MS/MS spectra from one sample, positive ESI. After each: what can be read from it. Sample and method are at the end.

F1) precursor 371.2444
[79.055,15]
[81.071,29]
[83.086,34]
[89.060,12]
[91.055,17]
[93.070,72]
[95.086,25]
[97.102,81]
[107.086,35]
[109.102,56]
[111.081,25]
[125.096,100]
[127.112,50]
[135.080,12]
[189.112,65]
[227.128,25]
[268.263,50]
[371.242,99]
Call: Likely formula C20H34O6 ([M+H]+, ion C20H35O6+). RT = 5.0 min.
Fragment ions: 79.055: C6H7+ | 81.071: C6H9+ | 83.086: C6H11+ | 89.060: C4H9O2+ | 91.055: C7H7+ | 93.070: C7H9+ | 95.086: C7H11+ | 97.102: C7H13+ | 107.086: C8H11+ | 109.102: C8H13+ | 111.081: C7H11O+ | 125.096: C8H13O+ | 127.112: C8H15O+ | 135.080: C9H11O+ | 189.112: C9H17O4+ | 227.128: C12H19O4+ | 371.242: precursor

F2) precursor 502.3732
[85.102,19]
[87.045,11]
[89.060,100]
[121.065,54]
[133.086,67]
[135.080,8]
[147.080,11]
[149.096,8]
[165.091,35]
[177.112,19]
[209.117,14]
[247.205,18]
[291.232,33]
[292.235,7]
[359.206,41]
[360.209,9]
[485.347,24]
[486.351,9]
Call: [M+NH4]+ of C27H48O7; a weak lead is CCCCCCCCCc1ccc(OCCOCCOCCOCCOCCOCCO)cc1 or something close to it. Likely class: Benzene and substituted derivatives. RT = 5.5 min.
Chance of each structure for C27H48O7 [M+NH4]+: CCCCCCC(C)(C)c1ccc(OCCOCCOCCOCCOCCOCCO)cc1 (0.21) | CCCCCCCCCc1ccc(OCCOCCOCCOCCOCCOCCO)cc1 (0.14) | something else (0.65)
Fragment ions: 85.102: C6H13+ | 87.045: C4H7O2+ | 121.065: C8H9O+ | 135.080: C9H11O+ | 147.080: C10H11O+ | 149.096: C10H13O+ | 165.091: C10H13O2+ | 209.117: C12H17O3+ | 247.205: C17H27O+ | 359.206: C18H31O7+ | 485.347: C27H49O7+

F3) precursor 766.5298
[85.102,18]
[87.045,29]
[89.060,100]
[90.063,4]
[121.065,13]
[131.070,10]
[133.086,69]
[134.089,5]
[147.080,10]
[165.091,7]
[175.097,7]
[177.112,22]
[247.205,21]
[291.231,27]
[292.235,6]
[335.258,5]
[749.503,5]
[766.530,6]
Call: [M+NH4]+ of C39H72O13; a weak lead is CCCCCCCCCc1ccc(OCCOCCOCCOCCOCCOCCOCCOCCOCCOCCOCCOCCO)cc1 or something close to it. RT = 5.4 min.
Chance of each structure for C39H72O13 [M+NH4]+: CCCCCCCCCc1ccc(OCCOCCOCCOCCOCCOCCOCCOCCOCCOCCOCCOCCO)cc1 (0.33) | CCCCCCC(C)(C)c1ccc(OCCOCCOCCOCCOCCOCCOCCOCCOCCOCCOCCOCCO)cc1 (0.04) | something else (0.63)
Fragment ions: 85.102: C6H13+ | 87.045: C4H7O2+ | 89.060: C4H9O2+ | 121.065: C8H9O+ | 131.070: C6H11O3+ | 133.086: C6H13O3+ | 147.080: C10H11O+ | 165.091: C10H13O2+ | 175.097: C8H15O4+ | 177.112: C8H17O4+ | 247.205: C17H27O+ | 291.231: C19H31O2+ | 335.258: C21H35O3+ | 749.503: C39H73O13+ | 766.530: precursor

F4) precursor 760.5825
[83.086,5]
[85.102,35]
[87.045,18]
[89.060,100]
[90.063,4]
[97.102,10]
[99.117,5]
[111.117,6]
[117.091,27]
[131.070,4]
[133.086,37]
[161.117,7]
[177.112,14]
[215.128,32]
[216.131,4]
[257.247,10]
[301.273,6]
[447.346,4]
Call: Likely formula C38H78O13 ([M+NH4]+, ion C38H82NO13+). A better scan would help confirm this. RT = 5.6 min.
Chance of each structure for C38H78O13 [M+NH4]+: CCCCCCCCCCCCCCOCCOCCOCCOCCOCCOCCOCCOCCOCCOCCOCCOCCO (0.28) | something else (0.72)
Fragment ions: 83.086: C6H11+ | 85.102: C6H13+ | 87.045: C4H7O2+ | 89.060: C4H9O2+ | 97.102: C7H13+ | 99.117: C7H15+ | 111.117: C8H15+ | 117.091: C6H13O2+ | 133.086: C6H13O3+ | 161.117: C8H17O3+ | 177.112: C8H17O4+ | 215.128: C11H19O4+ | 257.247: C16H33O2+ | 301.273: C18H37O3+

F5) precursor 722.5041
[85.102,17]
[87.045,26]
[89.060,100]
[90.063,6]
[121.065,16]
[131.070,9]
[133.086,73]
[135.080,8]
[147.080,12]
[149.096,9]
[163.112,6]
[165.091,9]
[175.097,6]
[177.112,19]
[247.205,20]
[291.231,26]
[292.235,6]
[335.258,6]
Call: [M+NH4]+ of C37H68O12; a weak lead is CCCCCCCCCc1ccc(OCCOCCOCCOCCOCCOCCOCCOCCOCCOCCOCCO)cc1 or something close to it. Likely class: Phenol ethers. RT = 5.5 min.
Chance of each structure for C37H68O12 [M+NH4]+: CCCCCCCCCc1ccc(OCCOCCOCCOCCOCCOCCOCCOCCOCCOCCOCCO)cc1 (0.34) | CCCCCCC(C)(C)c1ccc(OCCOCCOCCOCCOCCOCCOCCOCCOCCOCCOCCO)cc1 (0.09) | CCC(C)CCC(CC)c1ccc(OCCOCCOCCOCCOCCOCCOCCOCCOCCOCCOCCO)cc1 (0.04) | something else (0.53)
Fragment ions: 85.102: C6H13+ | 87.045: C4H7O2+ | 89.060: C4H9O2+ | 121.065: C8H9O+ | 131.070: C6H11O3+ | 133.086: C6H13O3+ | 135.080: C9H11O+ | 147.080: C10H11O+ | 149.096: C10H13O+ | 163.112: C11H15O+ | 165.091: C10H13O2+ | 175.097: C8H15O4+ | 177.112: C8H17O4+ | 247.205: C17H27O+ | 291.231: C19H31O2+ | 335.258: C21H35O3+

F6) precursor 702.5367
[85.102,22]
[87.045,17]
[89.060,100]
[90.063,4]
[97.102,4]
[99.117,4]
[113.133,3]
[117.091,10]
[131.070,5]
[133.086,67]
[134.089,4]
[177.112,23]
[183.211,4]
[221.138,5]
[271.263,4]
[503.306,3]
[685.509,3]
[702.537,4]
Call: Likely formula C35H72O12 ([M+NH4]+, ion C35H76NO12+). Likely class: Organooxygen compounds. RT = 5.5 min.
Chance of each structure for C35H72O12 [M+NH4]+: CCCCCCCCCCCCCOCCOCCOCCOCCOCCOCCOCCOCCOCCOCCOCCO (0.47) | CC(C)CCCCCCCCCCOCCOCCOCCOCCOCCOCCOCCOCCOCCOCCOCCO (0.04) | something else (0.49)
Fragment ions: 85.102: C6H13+ | 87.045: C4H7O2+ | 89.060: C4H9O2+ | 117.091: C6H13O2+ | 131.070: C6H11O3+ | 133.086: C6H13O3+ | 177.112: C8H17O4+ | 221.138: C10H21O5+ | 702.537: precursor

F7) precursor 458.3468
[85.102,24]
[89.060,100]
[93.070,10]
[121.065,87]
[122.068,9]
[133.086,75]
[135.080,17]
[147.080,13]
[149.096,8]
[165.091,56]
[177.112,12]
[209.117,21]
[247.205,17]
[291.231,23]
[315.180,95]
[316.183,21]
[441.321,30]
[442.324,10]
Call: [M+NH4]+ of C25H44O6; a weak lead is CCCCCCCCCc1ccc(OCCOCCOCCOCCOCCO)cc1 or something close to it. Likely class: Benzene and substituted derivatives. RT = 5.5 min.
Chance of each structure for C25H44O6 [M+NH4]+: CCCCCCC(C)(C)c1ccc(OCCOCCOCCOCCOCCO)cc1 (0.28) | CCCCCCCCCc1ccc(OCCOCCOCCOCCOCCO)cc1 (0.14) | something else (0.58)
Fragment ions: 85.102: C6H13+ | 93.070: C7H9+ | 121.065: C8H9O+ | 135.080: C9H11O+ | 147.080: C10H11O+ | 149.096: C10H13O+ | 165.091: C10H13O2+ | 209.117: C12H17O3+ | 247.205: C17H27O+ | 315.180: C16H27O6+ | 441.321: C25H45O6+

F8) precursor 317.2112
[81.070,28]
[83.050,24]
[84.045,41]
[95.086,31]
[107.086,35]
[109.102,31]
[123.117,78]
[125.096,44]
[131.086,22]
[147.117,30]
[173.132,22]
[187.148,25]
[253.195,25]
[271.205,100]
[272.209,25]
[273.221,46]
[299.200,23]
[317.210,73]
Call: Likely formula C20H28O3 ([M+H]+, ion C20H29O3+). RT = 5.0 min.
Chance of each structure for C20H28O3 [M+H]+: Gibberellin A12 aldehyde, C=C1CC23CC1CCC2C1(C)CCCC(C)(C(=O)O)C1C3C=O (0.21) | C=CC1(C)CC2CCC3C(C)(C(=O)O)CCCC3(C)C2=CC1=O (0.07) | CC(C)C1=CC23CCC4C(=CCCC4(C)C)C2OC(=O)C3(O)C1 (0.05) | C=C1CC23CC1CCC2C1(C)CCCC2(C)C(=O)OC(C21)C3O (0.03) | something else (0.64)
Fragment ions: 81.070: C6H9+ | 83.050: C5H7O+ | 95.086: C7H11+ | 107.086: C8H11+ | 109.102: C8H13+ | 123.117: C9H15+ | 125.096: C8H13O+ | 131.086: C10H11+ | 147.117: C11H15+ | 173.132: C13H17+ | 187.148: C14H19+ | 253.195: C19H25+ | 271.205: C19H27O+ | 273.221: C19H29O+ | 299.200: C20H27O2+ | 317.210: precursor

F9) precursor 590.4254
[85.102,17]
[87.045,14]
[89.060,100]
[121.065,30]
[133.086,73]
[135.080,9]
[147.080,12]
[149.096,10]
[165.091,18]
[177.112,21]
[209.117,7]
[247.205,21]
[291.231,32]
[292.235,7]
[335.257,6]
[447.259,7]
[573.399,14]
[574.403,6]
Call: [M+NH4]+ of C31H56O9; a weak lead is CCCCCCCCCc1ccc(OCCOCCOCCOCCOCCOCCOCCOCCO)cc1 or something close to it. Likely class: Phenol ethers. RT = 5.5 min.
Chance of each structure for C31H56O9 [M+NH4]+: CCCCCCCCCc1ccc(OCCOCCOCCOCCOCCOCCOCCOCCO)cc1 (0.30) | CCCCCCC(C)(C)c1ccc(OCCOCCOCCOCCOCCOCCOCCOCCO)cc1 (0.20) | something else (0.50)
Fragment ions: 85.102: C6H13+ | 87.045: C4H7O2+ | 121.065: C8H9O+ | 135.080: C9H11O+ | 147.080: C10H11O+ | 149.096: C10H13O+ | 165.091: C10H13O2+ | 209.117: C12H17O3+ | 247.205: C17H27O+ | 291.231: C19H31O2+ | 447.259: C22H39O9+ | 573.399: C31H57O9+

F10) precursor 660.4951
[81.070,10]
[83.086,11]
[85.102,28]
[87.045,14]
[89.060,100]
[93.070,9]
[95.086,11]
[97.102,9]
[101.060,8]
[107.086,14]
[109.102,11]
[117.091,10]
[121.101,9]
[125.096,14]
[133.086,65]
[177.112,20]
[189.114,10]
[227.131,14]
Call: By mass alone: 121.101 C9H13+, 117.091 C6H13O2+, 109.102 C8H13+, 107.086 C8H11+, 101.060 C5H9O2+, 97.102 C7H13+, 95.086 C7H11+, 93.070 C7H9+, 89.060 C4H9O2+, 87.045 C4H7O2+, 85.102 C6H13+, 83.086 C6H11+, 81.070 C6H9+. RT = 5.1 min

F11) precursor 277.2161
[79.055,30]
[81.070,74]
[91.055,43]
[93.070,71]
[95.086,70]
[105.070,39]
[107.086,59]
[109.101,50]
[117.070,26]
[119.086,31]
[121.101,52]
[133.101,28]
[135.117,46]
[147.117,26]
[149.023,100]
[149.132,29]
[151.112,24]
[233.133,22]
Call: By mass alone: 149.132 C11H17+, 147.117 C11H15+, 135.117 C10H15+, 133.101 C10H13+, 121.101 C9H13+, 119.086 C9H11+, 117.070 C9H9+, 109.101 C8H13+, 107.086 C8H11+, 105.070 C8H9+, 95.086 C7H11+, 93.070 C7H9+, 91.055 C7H7+, 81.070 C6H9+, 79.055 C6H7+. RT = 4.9 min

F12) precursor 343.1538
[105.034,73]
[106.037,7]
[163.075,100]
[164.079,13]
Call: [M+H]+ of C20H22O5; best candidate, uncertain: Di(propylene glycol) dibenzoate, CC(COCC(C)OC(=O)c1ccccc1)OC(=O)c1ccccc1. Likely class: Benzene and substituted derivatives. RT = 5.4 min.
Chance of each structure for C20H22O5 [M+H]+: Di(propylene glycol) dibenzoate, CC(COCC(C)OC(=O)c1ccccc1)OC(=O)c1ccccc1 (0.68) | 2-(2-benzoyloxypropoxy)propyl benzoate, CC(COC(=O)c1ccccc1)OCC(C)OC(=O)c1ccccc1 (0.09) | 3-(3-benzoyloxypropoxy)propyl benzoate, O=C(OCCCOCCCOC(=O)c1ccccc1)c1ccccc1 (0.08) | 2-(1-benzoyloxypropan-2-yloxy)propyl benzoate, CC(COC(=O)c1ccccc1)OC(C)COC(=O)c1ccccc1 (0.08) | something else (0.07)
Fragment ions: 105.034: C7H5O+ | 163.075: C10H11O2+

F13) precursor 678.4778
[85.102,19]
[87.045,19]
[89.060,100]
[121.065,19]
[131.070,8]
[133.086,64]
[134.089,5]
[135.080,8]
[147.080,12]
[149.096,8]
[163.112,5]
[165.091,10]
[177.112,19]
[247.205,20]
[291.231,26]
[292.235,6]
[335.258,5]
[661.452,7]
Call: [M+NH4]+ of C35H64O11; a weak lead is CCCCCCCCCc1ccc(OCCOCCOCCOCCOCCOCCOCCOCCOCCOCCO)cc1 or something close to it. Likely class: Phenol ethers. RT = 5.5 min.
Chance of each structure for C35H64O11 [M+NH4]+: CCCCCCCCCc1ccc(OCCOCCOCCOCCOCCOCCOCCOCCOCCOCCO)cc1 (0.18) | CCCCCCC(C)(C)c1ccc(OCCOCCOCCOCCOCCOCCOCCOCCOCCOCCO)cc1 (0.14) | CC(C)CC(C)CC(C)c1ccc(OCCOCCOCCOCCOCCOCCOCCOCCOCCOCCO)cc1 (0.06) | something else (0.62)
Fragment ions: 85.102: C6H13+ | 87.045: C4H7O2+ | 89.060: C4H9O2+ | 121.065: C8H9O+ | 131.070: C6H11O3+ | 133.086: C6H13O3+ | 135.080: C9H11O+ | 147.080: C10H11O+ | 149.096: C10H13O+ | 163.112: C11H15O+ | 165.091: C10H13O2+ | 177.112: C8H17O4+ | 247.205: C17H27O+ | 291.231: C19H31O2+ | 335.258: C21H35O3+ | 661.452: C35H65O11+

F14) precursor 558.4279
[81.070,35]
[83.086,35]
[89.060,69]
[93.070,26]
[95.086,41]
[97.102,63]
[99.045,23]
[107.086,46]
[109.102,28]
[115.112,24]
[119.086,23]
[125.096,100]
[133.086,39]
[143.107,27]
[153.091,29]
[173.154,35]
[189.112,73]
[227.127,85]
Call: By mass alone: 143.107 C8H15O2+, 119.086 C9H11+, 115.112 C7H15O+, 109.102 C8H13+, 107.086 C8H11+, 99.045 C5H7O2+, 97.102 C7H13+, 95.086 C7H11+, 93.070 C7H9+, 89.060 C4H9O2+, 83.086 C6H11+, 81.070 C6H9+. RT = 4.8 min

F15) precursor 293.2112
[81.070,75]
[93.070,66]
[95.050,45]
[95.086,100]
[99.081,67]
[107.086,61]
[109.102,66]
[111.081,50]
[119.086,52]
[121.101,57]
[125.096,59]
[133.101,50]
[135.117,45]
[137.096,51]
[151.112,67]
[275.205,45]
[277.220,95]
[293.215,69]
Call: By mass alone: 135.117 C10H15+, 133.101 C10H13+, 121.101 C9H13+, 119.086 C9H11+, 111.081 C7H11O+, 109.102 C8H13+, 107.086 C8H11+, 99.081 C6H11O+, 95.086 C7H11+, 95.050 C6H7O+, 93.070 C7H9+, 81.070 C6H9+. RT = 4.8 min

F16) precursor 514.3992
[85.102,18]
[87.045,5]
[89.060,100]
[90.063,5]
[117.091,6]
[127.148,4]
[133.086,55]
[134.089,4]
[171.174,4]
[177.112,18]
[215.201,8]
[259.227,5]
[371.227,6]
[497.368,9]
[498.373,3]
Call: By mass alone: 117.091 C6H13O2+, 89.060 C4H9O2+, 87.045 C4H7O2+, 85.102 C6H13+. RT = 5.0 min

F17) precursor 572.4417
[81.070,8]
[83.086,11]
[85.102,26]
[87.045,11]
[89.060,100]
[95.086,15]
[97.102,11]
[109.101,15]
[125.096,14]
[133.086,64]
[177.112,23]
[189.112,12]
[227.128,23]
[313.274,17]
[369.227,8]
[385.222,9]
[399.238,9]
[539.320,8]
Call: By mass alone: 109.101 C8H13+, 97.102 C7H13+, 95.086 C7H11+, 89.060 C4H9O2+, 87.045 C4H7O2+, 85.102 C6H13+, 83.086 C6H11+, 81.070 C6H9+. RT = 5.2 min

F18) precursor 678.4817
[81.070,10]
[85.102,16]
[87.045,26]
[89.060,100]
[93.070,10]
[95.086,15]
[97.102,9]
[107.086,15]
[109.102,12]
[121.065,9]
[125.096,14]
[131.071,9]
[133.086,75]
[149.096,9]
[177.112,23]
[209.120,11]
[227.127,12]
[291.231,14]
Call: [M+NH4]+ of C35H64O11; a weak lead is CCCCCCCCCc1ccc(OCCOCCOCCOCCOCCOCCOCCOCCOCCOCCO)cc1 or something close to it. RT = 5.2 min.
Chance of each structure for C35H64O11 [M+NH4]+: CCCCCCCCCc1ccc(OCCOCCOCCOCCOCCOCCOCCOCCOCCOCCO)cc1 (0.16) | CCCCCCC(C)(C)c1ccc(OCCOCCOCCOCCOCCOCCOCCOCCOCCOCCO)cc1 (0.14) | CC(C)CC(C)CC(C)c1ccc(OCCOCCOCCOCCOCCOCCOCCOCCOCCOCCO)cc1 (0.06) | something else (0.64)
Fragment ions: 81.070: C6H9+ | 85.102: C6H13+ | 87.045: C4H7O2+ | 89.060: C4H9O2+ | 93.070: C7H9+ | 95.086: C7H11+ | 97.102: C7H13+ | 107.086: C8H11+ | 109.102: C8H13+ | 121.065: C8H9O+ | 125.096: C8H13O+ | 131.071: C6H11O3+ | 133.086: C6H13O3+ | 149.096: C10H13O+ | 177.112: C8H17O4+ | 209.120: C15H15N+• | 227.127: C12H19O4+ | 291.231: C19H31O2+

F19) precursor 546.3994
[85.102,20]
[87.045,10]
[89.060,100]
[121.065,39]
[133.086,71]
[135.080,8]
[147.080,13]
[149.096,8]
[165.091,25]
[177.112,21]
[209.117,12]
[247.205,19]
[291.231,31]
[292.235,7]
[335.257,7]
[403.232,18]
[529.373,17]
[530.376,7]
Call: [M+NH4]+ of C29H52O8; a weak lead is CCCCCCCCCc1ccc(OCCOCCOCCOCCOCCOCCOCCO)cc1 or something close to it. RT = 5.5 min.
Chance of each structure for C29H52O8 [M+NH4]+: CCCCCCCCCc1ccc(OCCOCCOCCOCCOCCOCCOCCO)cc1 (0.22) | CCCCCCC(C)(C)c1ccc(OCCOCCOCCOCCOCCOCCOCCO)cc1 (0.18) | something else (0.60)
Fragment ions: 85.102: C6H13+ | 87.045: C4H7O2+ | 121.065: C8H9O+ | 135.080: C9H11O+ | 147.080: C10H11O+ | 149.096: C10H13O+ | 165.091: C10H13O2+ | 209.117: C12H17O3+ | 247.205: C17H27O+ | 291.231: C19H31O2+ | 403.232: C20H35O8+ | 529.373: C29H53O8+

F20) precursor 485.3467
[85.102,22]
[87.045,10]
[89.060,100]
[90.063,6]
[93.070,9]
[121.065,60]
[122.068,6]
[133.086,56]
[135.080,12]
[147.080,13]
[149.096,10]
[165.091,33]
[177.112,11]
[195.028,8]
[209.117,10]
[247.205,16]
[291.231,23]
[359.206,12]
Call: [M+H]+ of C27H48O7; a weak lead is CCCCCCCCCc1ccc(OCCOCCOCCOCCOCCOCCO)cc1 or something close to it. RT = 5.5 min.
Chance of each structure for C27H48O7 [M+H]+: CCCCCCCCCc1ccc(OCCOCCOCCOCCOCCOCCO)cc1 (0.12) | CCCCCCC(C)(C)c1ccc(OCCOCCOCCOCCOCCOCCO)cc1 (0.12) | something else (0.76)
Fragment ions: 85.102: C6H13+ | 87.045: C4H7O2+ | 93.070: C7H9+ | 121.065: C8H9O+ | 135.080: C9H11O+ | 147.080: C10H11O+ | 149.096: C10H13O+ | 165.091: C10H13O2+ | 195.028: C9H7O5+ | 209.117: C12H17O3+ | 247.205: C17H27O+ | 291.231: C19H31O2+ | 359.206: C18H31O7+

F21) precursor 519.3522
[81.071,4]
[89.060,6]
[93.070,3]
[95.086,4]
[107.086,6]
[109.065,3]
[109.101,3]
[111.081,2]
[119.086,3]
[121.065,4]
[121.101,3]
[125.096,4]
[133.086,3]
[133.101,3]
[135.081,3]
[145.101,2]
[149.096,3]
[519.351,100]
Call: Best ion formula, uncertain: C27H51O9+. RT = 4.7 min.
Fragment ions: 81.071: C6H9+ | 89.060: C4H9O2+ | 93.070: C7H9+ | 95.086: C7H11+ | 107.086: C8H11+ | 109.065: C7H9O+ | 109.101: C8H13+ | 111.081: C7H11O+ | 119.086: C9H11+ | 121.065: C8H9O+ | 121.101: C9H13+ | 125.096: C8H13O+ | 133.086: C6H13O3+ | 133.101: C10H13+ | 135.081: C9H11O+ | 145.101: C11H13+ | 149.096: C10H13O+ | 519.351: precursor

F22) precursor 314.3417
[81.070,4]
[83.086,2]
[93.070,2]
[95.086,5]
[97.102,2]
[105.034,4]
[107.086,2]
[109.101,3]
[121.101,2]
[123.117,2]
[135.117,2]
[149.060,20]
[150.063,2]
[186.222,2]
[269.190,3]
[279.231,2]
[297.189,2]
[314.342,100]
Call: Best ion formula, uncertain: C20H44NO+. A better scan would help confirm this. RT = 5.0 min

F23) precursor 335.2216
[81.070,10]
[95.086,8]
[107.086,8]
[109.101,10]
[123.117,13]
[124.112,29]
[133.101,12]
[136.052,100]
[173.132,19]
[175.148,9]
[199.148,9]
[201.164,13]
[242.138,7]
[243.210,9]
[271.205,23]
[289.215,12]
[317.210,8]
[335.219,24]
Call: Ion formula C20H31O4+; adduct and structure open. A better scan would help confirm this. RT = 4.7 min.
Fragment ions: 81.070: C6H9+ | 95.086: C7H11+ | 107.086: C8H11+ | 109.101: C8H13+ | 123.117: C9H15+ | 133.101: C10H13+ | 136.052: C8H8O2+• | 173.132: C13H17+ | 175.148: C13H19+ | 199.148: C15H19+ | 201.164: C15H21+ | 243.210: C18H27+ | 271.205: C19H27O+ | 289.215: C19H29O2+ | 317.210: C20H29O3+ | 335.219: precursor

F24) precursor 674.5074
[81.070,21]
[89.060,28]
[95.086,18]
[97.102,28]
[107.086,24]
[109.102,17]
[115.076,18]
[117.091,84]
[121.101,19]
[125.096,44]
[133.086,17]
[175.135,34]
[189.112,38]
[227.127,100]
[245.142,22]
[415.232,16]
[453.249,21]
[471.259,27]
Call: Best ion formula, uncertain: C33H72NO12+. Likely class: Organooxygen compounds. A better scan would help confirm this. RT = 4.9 min.
Fragment ions: 81.070: C6H9+ | 89.060: C4H9O2+ | 95.086: C7H11+ | 97.102: C7H13+ | 107.086: C8H11+ | 109.102: C8H13+ | 115.076: C6H11O2+ | 117.091: C6H13O2+ | 121.101: C9H13+ | 125.096: C8H13O+ | 133.086: C6H13O3+ | 175.135: C12H17N+• | 189.112: C9H17O4+ | 227.127: C12H19O4+ | 245.142: C15H19NO2+•

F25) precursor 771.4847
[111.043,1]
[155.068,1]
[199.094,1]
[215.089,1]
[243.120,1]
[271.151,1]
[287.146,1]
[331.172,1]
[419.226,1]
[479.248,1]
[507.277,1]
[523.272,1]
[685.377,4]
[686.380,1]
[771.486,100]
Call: [M+Na]+ of C39H72O13; a weak lead is CCCCCCCCCc1ccc(OCCOCCOCCOCCOCCOCCOCCOCCOCCOCCOCCOCCO)cc1 or something close to it. Another ion of the same compound would help confirm this. RT = 5.4 min.
Fragment ions: 155.068: C6H12NaO3+ | 199.094: C8H16NaO4+ | 215.089: C8H16NaO5+ | 243.120: C10H20NaO5+ | 271.151: C12H24NaO5+ | 287.146: C12H24NaO6+ | 331.172: C14H28NaO7+ | 507.277: C22H44NaO11+ | 523.272: C22H44NaO12+ | 685.377: C33H58NaO13+ | 771.486: precursor

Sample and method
Listed for the study as a whole: Homo sapiens, environmental samples
Mass spectrometer: Orbitrap (Q-Exactive)
Study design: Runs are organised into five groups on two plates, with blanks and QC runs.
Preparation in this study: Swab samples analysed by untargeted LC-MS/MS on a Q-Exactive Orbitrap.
Sample metadata: material: swab
